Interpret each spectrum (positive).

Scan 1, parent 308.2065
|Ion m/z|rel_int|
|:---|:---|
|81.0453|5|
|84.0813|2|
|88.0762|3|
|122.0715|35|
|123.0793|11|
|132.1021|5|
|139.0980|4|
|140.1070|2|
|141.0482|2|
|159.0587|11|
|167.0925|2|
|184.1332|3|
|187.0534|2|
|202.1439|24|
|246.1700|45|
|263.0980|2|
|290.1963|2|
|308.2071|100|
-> Best ion formula, uncertain: C14H30NO6+. Retention time: 1.3 min.

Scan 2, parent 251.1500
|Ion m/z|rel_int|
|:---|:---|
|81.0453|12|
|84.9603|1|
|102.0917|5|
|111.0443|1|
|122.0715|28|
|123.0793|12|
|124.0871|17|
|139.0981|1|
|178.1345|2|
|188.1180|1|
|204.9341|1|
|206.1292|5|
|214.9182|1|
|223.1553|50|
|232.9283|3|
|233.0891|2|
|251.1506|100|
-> Likely formula C12H18N4O2 ([M+H]+, ion C12H19N4O2+). Class: Diazines. Retention time: 1.4 min.
Possible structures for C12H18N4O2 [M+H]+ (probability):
CC(=CCCO)N(C=O)Cc1cnc(C)nc1N 0.19
CCC(=O)C(C)N(C=O)Cc1cnc(C)nc1N (in silico) 0.09
not listed 0.72

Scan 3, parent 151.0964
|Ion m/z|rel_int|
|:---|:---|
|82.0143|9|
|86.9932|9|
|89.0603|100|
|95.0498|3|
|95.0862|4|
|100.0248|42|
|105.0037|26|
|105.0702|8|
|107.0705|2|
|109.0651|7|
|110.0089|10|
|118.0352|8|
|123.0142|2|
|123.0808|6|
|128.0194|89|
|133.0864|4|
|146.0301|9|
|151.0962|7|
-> [M+H]+ of C6H14O4, probably Triethylene glycol, OCCOCCOCCO. Some main peaks are unassigned, so the spectrum may be mixed. Retention time: 1.4 min.

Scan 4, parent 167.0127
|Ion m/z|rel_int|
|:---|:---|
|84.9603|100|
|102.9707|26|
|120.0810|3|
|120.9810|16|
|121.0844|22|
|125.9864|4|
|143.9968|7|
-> Reads as inorganic or metal-containing ion. This scan alone may not settle the call. Retention time: 1.4 min.

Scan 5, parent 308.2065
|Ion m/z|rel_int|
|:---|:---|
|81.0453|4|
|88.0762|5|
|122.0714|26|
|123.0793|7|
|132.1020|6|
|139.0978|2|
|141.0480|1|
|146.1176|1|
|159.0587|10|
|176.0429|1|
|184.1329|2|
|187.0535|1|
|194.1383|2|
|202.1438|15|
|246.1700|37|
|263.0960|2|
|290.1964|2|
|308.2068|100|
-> Best ion formula, uncertain: C14H30NO6+. Retention time: 1.4 min.

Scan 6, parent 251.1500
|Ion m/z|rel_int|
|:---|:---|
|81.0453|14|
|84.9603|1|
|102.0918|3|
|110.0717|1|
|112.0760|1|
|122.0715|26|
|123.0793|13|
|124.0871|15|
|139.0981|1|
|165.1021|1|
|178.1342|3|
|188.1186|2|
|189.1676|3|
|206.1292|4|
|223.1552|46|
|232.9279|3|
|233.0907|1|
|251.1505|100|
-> Likely formula C12H18N4O2 ([M+H]+, ion C12H19N4O2+). Class: Diazines. Retention time: 1.5 min.
Possible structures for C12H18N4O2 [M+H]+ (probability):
CC(=CCCO)N(C=O)Cc1cnc(C)nc1N 0.19
CCC(=O)C(C)N(C=O)Cc1cnc(C)nc1N (in silico) 0.09
not listed 0.72

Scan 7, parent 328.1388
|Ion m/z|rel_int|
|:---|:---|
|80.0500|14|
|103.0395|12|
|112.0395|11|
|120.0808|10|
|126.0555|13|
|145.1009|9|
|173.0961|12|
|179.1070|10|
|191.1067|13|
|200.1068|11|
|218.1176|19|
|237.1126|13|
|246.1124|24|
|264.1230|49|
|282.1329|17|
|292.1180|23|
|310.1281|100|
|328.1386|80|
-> Likely formula C15H21NO7 ([M+H]+, ion C15H22NO7+). Class: Carboxylic acids and derivatives. Retention time: 1.5 min.
Possible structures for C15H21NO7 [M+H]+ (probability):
CC(=CC1OC(=O)C(C)C1O)C1CNC(C(=O)O)C1CC(=O)O 0.19
CC(=CCC(=O)C(C)C(=O)O)C1CNC(C(=O)O)C1CC(=O)O 0.06
not listed 0.75

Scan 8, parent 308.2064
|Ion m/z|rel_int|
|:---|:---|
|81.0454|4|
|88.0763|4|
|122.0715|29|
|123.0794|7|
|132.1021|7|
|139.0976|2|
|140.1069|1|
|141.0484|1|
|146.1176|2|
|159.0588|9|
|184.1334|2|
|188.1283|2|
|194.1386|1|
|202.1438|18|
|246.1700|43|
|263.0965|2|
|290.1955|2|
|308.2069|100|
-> Best ion formula, uncertain: C14H30NO6+. Retention time: 1.5 min.

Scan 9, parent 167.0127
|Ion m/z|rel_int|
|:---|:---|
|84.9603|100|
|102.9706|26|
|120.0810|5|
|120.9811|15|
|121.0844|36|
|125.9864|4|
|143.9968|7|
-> Reads as inorganic or metal-containing ion. This scan alone may not settle the call. Retention time: 1.5 min.

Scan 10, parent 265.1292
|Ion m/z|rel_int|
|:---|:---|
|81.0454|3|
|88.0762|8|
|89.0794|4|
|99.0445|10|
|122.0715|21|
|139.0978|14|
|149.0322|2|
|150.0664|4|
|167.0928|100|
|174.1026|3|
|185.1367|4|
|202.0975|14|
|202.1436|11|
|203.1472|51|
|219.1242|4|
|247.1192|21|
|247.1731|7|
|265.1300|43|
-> Likely formula C12H16N4O3 ([M+H]+, ion C12H17N4O3+). Retention time: 1.5 min.

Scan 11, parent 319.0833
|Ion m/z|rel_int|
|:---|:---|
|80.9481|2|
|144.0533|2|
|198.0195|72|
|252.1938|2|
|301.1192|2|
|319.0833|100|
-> Best ion formula, uncertain: C12H16N4NaO3S+. Another ion of the same compound would help confirm this. Retention time: 1.6 min.

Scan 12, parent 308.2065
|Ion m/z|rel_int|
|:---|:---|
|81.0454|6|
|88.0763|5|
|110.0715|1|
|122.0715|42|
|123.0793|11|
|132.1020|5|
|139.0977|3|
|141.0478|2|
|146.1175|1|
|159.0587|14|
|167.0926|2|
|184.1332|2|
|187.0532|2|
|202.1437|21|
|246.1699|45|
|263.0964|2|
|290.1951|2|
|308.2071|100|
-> Best ion formula, uncertain: C14H30NO6+. Retention time: 1.6 min.

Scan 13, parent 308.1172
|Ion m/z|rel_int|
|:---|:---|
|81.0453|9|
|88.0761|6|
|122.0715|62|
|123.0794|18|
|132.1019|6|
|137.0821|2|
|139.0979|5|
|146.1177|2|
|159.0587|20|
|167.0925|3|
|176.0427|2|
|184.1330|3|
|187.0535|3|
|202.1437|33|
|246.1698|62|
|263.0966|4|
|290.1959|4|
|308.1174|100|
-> Best ion formula, uncertain: C13H18N5O2S+. This scan alone may not settle the call. Retention time: 1.7 min.

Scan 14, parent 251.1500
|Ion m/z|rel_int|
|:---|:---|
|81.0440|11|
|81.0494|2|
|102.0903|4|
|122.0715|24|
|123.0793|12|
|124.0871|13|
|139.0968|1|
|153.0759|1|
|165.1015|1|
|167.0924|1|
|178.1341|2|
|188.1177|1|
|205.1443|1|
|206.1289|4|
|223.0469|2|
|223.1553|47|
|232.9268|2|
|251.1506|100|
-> Likely formula C12H18N4O2 ([M+H]+, ion C12H19N4O2+). Class: Diazines. Retention time: 1.7 min.
Possible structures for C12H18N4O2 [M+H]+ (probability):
CC(=CCCO)N(C=O)Cc1cnc(C)nc1N 0.30
CCC(=O)C(C)N(C=O)Cc1cnc(C)nc1N (in silico) 0.06
not listed 0.64

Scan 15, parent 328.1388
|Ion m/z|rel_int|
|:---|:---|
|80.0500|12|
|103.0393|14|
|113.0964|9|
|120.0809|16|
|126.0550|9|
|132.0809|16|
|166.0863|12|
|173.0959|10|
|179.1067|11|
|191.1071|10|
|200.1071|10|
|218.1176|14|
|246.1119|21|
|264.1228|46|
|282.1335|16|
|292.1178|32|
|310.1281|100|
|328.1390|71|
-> Likely formula C15H21NO7 ([M+H]+, ion C15H22NO7+). Class: Carboxylic acids and derivatives. Retention time: 1.7 min.

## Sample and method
Source given for the study: environmental samples
Instrument: Q Exactive
This injection: method: positive mode
Project: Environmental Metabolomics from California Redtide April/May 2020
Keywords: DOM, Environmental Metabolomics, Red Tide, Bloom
